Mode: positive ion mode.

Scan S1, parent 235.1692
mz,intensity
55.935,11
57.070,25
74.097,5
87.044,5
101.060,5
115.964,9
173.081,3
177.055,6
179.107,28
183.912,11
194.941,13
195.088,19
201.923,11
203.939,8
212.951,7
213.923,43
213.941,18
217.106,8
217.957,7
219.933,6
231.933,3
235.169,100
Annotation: Ion C15H23O2+, likely [M+H]+ of C15H22O2; structure open. Retention time: 1.7 min.

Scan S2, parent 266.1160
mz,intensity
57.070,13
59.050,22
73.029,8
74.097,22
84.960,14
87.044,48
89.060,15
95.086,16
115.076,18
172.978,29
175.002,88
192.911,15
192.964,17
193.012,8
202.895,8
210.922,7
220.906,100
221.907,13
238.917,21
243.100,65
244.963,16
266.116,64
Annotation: By mass alone: 115.076 C6H11O2+, 95.086 C7H11+, 89.060 C4H9O2+, 87.044 C4H7O2+, 74.097 C4H12N+, 73.029 C3H5O2+, 59.050 C3H7O+, 57.070 C4H9+. Retention time: 1.7 min.

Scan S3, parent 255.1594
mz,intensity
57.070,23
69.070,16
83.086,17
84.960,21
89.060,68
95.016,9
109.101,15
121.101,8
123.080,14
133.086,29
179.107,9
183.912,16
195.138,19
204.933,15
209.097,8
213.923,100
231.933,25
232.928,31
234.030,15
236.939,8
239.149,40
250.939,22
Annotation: Ion formula probably C14H23O4+. Much of the strong signal is not assigned to this ion. Retention time: 1.7 min.

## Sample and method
MS platform: Q Exactive
Preparation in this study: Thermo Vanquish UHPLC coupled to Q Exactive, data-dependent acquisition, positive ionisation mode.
Method: Q Exactive, Vanquish, DDA, positive mode
Data set: cyclic peptide 94NPD2 - positive mode
